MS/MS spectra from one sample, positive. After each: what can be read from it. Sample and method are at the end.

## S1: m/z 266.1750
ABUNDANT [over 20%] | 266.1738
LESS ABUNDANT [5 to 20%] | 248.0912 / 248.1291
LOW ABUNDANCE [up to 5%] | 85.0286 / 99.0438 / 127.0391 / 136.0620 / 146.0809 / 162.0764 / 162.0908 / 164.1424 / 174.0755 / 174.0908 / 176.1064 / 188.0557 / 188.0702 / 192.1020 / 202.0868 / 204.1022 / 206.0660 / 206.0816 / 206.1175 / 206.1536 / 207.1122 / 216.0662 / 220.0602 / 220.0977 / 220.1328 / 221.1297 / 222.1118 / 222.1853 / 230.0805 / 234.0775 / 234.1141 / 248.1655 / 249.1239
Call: Mass differences fit H2O to 248.1655, CO2 to 222.1853, C2H6O to 220.1328, C2H4O2 to 206.1536. Fragments with one fitting formula: 146.0809 C6H12NO3+, 127.0391 C6H7O3+, 85.0286 C4H5O2+. Observed at 2.3 min.

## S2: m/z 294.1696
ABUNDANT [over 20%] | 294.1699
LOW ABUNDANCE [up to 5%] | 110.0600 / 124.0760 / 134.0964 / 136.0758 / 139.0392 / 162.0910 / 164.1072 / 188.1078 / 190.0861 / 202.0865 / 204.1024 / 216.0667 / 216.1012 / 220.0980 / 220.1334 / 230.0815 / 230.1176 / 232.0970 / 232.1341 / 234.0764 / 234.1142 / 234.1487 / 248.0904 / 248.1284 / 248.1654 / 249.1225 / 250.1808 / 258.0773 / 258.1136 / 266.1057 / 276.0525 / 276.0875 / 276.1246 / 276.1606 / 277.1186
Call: Mass differences fit CO2 to 250.1808, CH2O2 to 248.1654, C2H6O to 248.1284, C2H4O2 to 234.1487. Fragments with one fitting formula: 164.1072 C10H14NO+, 139.0392 C7H7O3+, 136.0758 C8H10NO+, 134.0964 C9H12N+, 124.0760 C7H10NO+, 110.0600 C6H8NO+. Observed at 2.4 min.

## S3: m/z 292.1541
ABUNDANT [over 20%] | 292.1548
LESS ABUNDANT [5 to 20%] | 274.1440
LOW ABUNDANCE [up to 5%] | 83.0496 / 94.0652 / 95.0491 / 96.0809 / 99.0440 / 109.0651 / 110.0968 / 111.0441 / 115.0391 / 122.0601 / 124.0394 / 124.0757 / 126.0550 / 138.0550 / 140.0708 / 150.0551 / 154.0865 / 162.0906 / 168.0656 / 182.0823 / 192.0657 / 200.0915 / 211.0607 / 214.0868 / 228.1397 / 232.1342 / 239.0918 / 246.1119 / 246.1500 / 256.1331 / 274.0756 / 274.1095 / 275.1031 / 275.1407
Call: Ion C16H22NO4+, likely [M+H]+ of C16H21NO4; structure open. Observed at 2.3 min.
Peaks: 292.1548 C16H22NO4+ (precursor); 274.1440 C16H20NO3+; 256.1331 C16H18NO2+; 246.1500 C15H20NO2+; 246.1119 C14H16NO3+; 232.1342 C14H18NO2+; 214.0868 C13H12NO2+; 200.0915 C9H14NO4+; 192.0657 C10H10NO3+; 182.0823 C9H12NO3+; 168.0656 C8H10NO3+; 162.0906 C10H12NO+; 154.0865 C8H12NO2+; 150.0551 C8H8NO2+; 140.0708 C7H10NO2+; 138.0550 C7H8NO2+; 126.0550 C6H8NO2+; 124.0757 C7H10NO+; 124.0394 C6H6NO2+; 122.0601 C7H8NO+; 115.0391 C5H7O3+; 111.0441 C6H7O2+; 110.0968 C7H12N+; 109.0651 C7H9O+; 99.0440 C5H7O2+; 96.0809 C6H10N+; 95.0491 C6H7O+; 94.0652 C6H8N+; 83.0496 C5H7O+

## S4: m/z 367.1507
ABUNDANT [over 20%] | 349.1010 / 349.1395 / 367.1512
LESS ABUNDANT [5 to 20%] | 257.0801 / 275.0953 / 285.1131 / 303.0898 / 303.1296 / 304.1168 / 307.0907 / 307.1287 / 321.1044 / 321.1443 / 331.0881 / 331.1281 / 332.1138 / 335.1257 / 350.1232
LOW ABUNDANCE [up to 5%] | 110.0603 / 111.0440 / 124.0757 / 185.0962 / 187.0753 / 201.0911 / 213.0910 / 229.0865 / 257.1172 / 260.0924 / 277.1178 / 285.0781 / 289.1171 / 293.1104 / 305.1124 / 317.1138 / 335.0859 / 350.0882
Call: Ion formula C17H23N2O7+; adduct and structure open. A better scan would help confirm this. Observed at 2.3 min.
Peaks: 367.1512 C17H23N2O7+ (precursor); 350.1232 C17H20NO7+; 349.1395 C17H21N2O6+; 332.1138 C17H18NO6+; 331.1281 C17H19N2O5+; 321.1443 C16H21N2O5+; 317.1138 C16H17N2O5+; 307.1287 C15H19N2O5+; 305.1124 C15H17N2O5+; 289.1171 C12H19NO7+•; 277.1178 C14H17N2O4+; 260.0924 C14H14NO4+; 257.1172 C16H17O3+; 229.0865 C14H13O3+; 213.0910 C14H13O2+; 201.0911 C13H13O2+; 187.0753 C12H11O2+; 185.0962 C13H13O+; 124.0757 C7H10NO+; 111.0440 C6H7O2+; 110.0603 C6H8NO+

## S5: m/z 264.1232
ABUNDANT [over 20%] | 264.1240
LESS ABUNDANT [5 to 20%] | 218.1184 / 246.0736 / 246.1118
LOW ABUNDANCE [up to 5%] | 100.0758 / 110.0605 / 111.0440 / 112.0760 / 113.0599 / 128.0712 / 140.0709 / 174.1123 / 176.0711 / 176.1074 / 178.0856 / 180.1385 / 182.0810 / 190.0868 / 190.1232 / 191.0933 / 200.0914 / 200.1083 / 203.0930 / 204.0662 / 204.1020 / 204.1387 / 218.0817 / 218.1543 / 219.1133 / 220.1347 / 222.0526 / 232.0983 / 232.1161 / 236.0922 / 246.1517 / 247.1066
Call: Ion C14H18NO4+, likely [M+H]+ of C14H17NO4; structure open. Observed at 2.3 min.
Peaks: 264.1240 C14H18NO4+ (precursor); 246.1118 C14H16NO3+; 236.0922 C12H14NO4+; 218.1184 C13H16NO2+; 218.0817 C12H12NO3+; 204.1020 C12H14NO2+; 204.0662 C11H10NO3+; 200.0914 C9H14NO4+; 190.1232 C12H16NO+; 190.0868 C11H12NO2+; 182.0810 C9H12NO3+; 180.1385 C11H18NO+; 178.0856 C10H12NO2+; 176.1074 C11H14NO+; 176.0711 C10H10NO2+; 140.0709 C7H10NO2+; 128.0712 C6H10NO2+; 113.0599 C6H9O2+; 112.0760 C6H10NO+; 111.0440 C6H7O2+; 110.0605 C6H8NO+; 100.0758 C5H10NO+

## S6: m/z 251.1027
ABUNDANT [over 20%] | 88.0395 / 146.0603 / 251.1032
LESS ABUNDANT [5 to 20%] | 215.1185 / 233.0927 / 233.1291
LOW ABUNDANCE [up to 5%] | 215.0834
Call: Ion C12H15N2O4+, likely [M+H]+ of C12H14N2O4; structure open. Observed at 2.4 min.
Chance of each structure for C12H14N2O4 [M+H]+: COC(=O)C(N)CC1(O)C(=O)Nc2ccccc21 (in silico) (10%); something else (90%)
Peaks: 251.1032 C12H15N2O4+ (precursor); 233.0927 C12H13N2O3+; 146.0603 C9H8NO+; 88.0395 C3H6NO2+

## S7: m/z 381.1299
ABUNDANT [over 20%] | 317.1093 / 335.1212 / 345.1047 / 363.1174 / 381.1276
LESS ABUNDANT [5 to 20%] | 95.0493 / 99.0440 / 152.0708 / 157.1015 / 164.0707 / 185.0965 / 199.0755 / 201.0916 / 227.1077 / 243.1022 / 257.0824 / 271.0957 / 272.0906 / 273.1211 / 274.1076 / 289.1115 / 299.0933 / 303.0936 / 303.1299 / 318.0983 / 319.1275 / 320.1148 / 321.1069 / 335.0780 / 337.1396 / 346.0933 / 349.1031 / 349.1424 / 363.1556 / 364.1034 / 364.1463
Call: Mass differences fit NH3 to 364.1034, CH4O to 349.1031. Fragments with one fitting formula: 157.1015 C12H13+, 152.0708 C8H10NO2+, 99.0440 C5H7O2+, 95.0493 C6H7O+. Observed at 2.3 min.

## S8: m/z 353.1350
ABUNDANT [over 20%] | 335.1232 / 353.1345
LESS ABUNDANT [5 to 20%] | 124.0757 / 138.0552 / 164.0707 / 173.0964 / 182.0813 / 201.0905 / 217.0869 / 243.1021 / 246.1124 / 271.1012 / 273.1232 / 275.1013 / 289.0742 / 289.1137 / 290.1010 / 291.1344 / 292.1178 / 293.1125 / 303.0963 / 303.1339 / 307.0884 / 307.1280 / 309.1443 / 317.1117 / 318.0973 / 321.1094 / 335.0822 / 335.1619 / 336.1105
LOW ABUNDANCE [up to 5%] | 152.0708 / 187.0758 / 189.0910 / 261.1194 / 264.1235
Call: Best ion formula, uncertain: C16H21N2O7+. Observed at 2.3 min.
Peaks: 353.1345 C16H21N2O7+ (precursor); 335.1232 C16H19N2O6+; 321.1094 C15H17N2O6+; 318.0973 C16H16NO6+; 309.1443 C15H21N2O5+; 293.1125 C14H17N2O5+; 292.1178 C15H18NO5+; 291.1344 C15H19N2O4+; 275.1013 C11H17NO7+•; 273.1232 C15H17N2O3+; 264.1235 C14H18NO4+; 246.1124 C14H16NO3+; 243.1021 C15H15O3+; 217.0869 C13H13O3+; 201.0905 C13H13O2+; 189.0910 C12H13O2+; 187.0758 C12H11O2+; 182.0813 C9H12NO3+; 173.0964 C12H13O+; 164.0707 C9H10NO2+; 152.0708 C8H10NO2+; 138.0552 C7H8NO2+; 124.0757 C7H10NO+

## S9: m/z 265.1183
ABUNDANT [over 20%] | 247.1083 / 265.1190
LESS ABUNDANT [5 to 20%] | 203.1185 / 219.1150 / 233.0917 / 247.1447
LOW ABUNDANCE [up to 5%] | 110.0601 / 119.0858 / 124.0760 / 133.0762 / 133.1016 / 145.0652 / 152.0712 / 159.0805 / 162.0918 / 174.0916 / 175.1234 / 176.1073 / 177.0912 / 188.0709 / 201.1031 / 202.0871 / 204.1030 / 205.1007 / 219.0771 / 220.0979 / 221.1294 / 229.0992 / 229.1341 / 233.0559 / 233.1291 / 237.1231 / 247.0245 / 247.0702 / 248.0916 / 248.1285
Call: Best ion formula, uncertain: C13H17N2O4+. A better scan would help confirm this. Observed at 2.4 min.
Peaks: 265.1190 C13H17N2O4+ (precursor); 248.0916 C13H14NO4+; 247.1083 C13H15N2O3+; 237.1231 C12H17N2O3+; 233.0917 C12H13N2O3+; 221.1294 C12H17N2O2+; 220.0979 C12H14NO3+; 219.0771 C11H11N2O3+; 204.1030 C12H14NO2+; 203.1185 C12H15N2O+; 202.0871 C12H12NO2+; 201.1031 C12H13N2O+; 188.0709 C11H10NO2+; 177.0912 C11H13O2+; 176.1073 C11H14NO+; 175.1234 C11H15N2+; 174.0916 C11H12NO+; 162.0918 C10H12NO+; 159.0805 C11H11O+; 152.0712 C8H10NO2+; 145.0652 C10H9O+; 133.1016 C10H13+; 133.0762 C8H9N2+; 124.0760 C7H10NO+; 119.0858 C9H11+; 110.0601 C6H8NO+

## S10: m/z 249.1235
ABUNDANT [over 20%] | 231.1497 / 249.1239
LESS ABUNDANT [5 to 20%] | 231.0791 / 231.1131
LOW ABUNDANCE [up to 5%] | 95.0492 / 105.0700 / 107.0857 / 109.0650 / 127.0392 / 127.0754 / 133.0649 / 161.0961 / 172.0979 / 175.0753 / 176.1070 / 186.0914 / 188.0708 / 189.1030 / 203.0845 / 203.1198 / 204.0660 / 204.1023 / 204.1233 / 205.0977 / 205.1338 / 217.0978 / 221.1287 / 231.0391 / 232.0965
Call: Ion formula C13H17N2O3+; adduct and structure open. Observed at 2.3 min.

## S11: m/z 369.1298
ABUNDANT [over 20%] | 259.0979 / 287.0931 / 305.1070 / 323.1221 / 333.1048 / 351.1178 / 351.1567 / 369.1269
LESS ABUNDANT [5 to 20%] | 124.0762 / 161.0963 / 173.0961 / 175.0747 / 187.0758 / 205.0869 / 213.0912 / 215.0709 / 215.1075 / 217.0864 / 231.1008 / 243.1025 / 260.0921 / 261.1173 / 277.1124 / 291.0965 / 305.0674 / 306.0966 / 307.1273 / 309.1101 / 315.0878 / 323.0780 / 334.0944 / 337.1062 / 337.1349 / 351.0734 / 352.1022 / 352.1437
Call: Fragments with one fitting formula: 124.0762 C7H10NO+. Observed at 2.4 min.

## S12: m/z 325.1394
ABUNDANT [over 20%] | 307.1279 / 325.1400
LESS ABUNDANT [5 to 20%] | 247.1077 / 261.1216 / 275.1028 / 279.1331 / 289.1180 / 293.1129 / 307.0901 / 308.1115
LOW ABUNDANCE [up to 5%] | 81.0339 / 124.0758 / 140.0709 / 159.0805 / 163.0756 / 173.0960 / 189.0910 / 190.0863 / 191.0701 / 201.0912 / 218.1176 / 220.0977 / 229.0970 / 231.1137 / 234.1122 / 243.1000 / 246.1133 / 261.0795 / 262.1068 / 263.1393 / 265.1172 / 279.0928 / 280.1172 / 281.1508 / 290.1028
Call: Ion C15H21N2O6+, likely [M+H]+ of C15H20N2O6; structure open. Observed at 2.4 min.

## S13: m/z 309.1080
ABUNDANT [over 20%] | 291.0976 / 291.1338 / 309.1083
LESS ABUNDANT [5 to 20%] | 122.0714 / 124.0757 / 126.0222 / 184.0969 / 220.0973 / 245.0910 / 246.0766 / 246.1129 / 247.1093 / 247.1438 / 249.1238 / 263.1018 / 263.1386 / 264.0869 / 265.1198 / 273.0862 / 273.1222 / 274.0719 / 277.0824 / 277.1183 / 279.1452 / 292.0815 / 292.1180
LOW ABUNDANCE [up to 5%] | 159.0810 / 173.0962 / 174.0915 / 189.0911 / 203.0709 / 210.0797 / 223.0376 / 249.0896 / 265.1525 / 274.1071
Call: Ion C14H17N2O6+, likely [M+H]+ of C14H16N2O6; structure open. Observed at 2.3 min.

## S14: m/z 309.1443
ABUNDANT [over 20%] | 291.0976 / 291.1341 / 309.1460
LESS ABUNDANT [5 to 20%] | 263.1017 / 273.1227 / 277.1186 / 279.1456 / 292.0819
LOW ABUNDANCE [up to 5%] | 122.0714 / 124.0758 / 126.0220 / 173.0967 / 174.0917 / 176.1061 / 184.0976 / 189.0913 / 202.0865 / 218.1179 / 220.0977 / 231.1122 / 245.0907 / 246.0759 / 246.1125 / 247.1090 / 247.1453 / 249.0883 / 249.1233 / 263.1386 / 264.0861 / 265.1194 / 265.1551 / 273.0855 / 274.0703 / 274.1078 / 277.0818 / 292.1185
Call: Ion formula C15H21N2O5+; adduct and structure open. Observed at 2.3 min.
Peaks: 309.1460 C15H21N2O5+ (precursor); 292.1185 C15H18NO5+; 291.1341 C15H19N2O4+; 277.1186 C14H17N2O4+; 274.1078 C15H16NO4+; 273.1227 C15H17N2O3+; 265.1551 C14H21N2O3+; 265.1194 C13H17N2O4+; 264.0861 C13H14NO5+; 263.1386 C14H19N2O3+; 249.1233 C13H17N2O3+; 249.0883 C12H13N2O4+; 247.1453 C14H19N2O2+; 247.1090 C13H15N2O3+; 246.1125 C14H16NO3+; 246.0759 C13H12NO4+; 231.1122 C13H15N2O2+; 220.0977 C12H14NO3+; 218.1179 C13H16NO2+; 202.0865 C12H12NO2+; 189.0913 C12H13O2+; 184.0976 C9H14NO3+; 174.0917 C11H12NO+; 173.0967 C12H13O+; 124.0758 C7H10NO+

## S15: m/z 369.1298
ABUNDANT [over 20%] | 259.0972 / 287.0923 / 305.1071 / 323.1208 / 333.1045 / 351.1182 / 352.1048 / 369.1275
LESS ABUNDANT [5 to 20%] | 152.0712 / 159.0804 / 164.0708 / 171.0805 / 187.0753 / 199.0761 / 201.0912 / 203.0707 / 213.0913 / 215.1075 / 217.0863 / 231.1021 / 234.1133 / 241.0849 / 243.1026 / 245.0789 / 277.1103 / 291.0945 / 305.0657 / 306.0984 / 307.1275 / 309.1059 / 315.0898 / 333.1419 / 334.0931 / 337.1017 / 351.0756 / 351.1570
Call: Mass differences fit H2O + NH3 to 334.0931. Fragments with one fitting formula: 152.0712 C8H10NO2+. Observed at 2.3 min.

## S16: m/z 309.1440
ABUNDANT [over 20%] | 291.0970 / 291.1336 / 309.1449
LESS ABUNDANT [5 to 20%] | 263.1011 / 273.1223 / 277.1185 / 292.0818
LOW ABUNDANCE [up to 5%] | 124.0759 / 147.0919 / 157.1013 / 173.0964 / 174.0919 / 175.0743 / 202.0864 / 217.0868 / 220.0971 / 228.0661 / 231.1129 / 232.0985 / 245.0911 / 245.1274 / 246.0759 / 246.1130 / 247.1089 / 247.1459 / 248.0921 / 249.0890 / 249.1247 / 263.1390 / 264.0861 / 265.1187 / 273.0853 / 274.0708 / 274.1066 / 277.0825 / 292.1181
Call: Ion formula C15H21N2O5+; adduct and structure open. Observed at 2.4 min.

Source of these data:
Source given for the study: environmental samples
Instrument: Q-Exactive
Study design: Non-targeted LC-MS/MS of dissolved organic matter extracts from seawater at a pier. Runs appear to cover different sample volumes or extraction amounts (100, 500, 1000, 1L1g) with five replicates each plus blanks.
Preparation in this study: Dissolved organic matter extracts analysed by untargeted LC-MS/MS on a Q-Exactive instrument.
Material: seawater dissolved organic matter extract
Method: Q-Exactive LC-MS/MS
Title: DOM Scripps Pier - 02162016
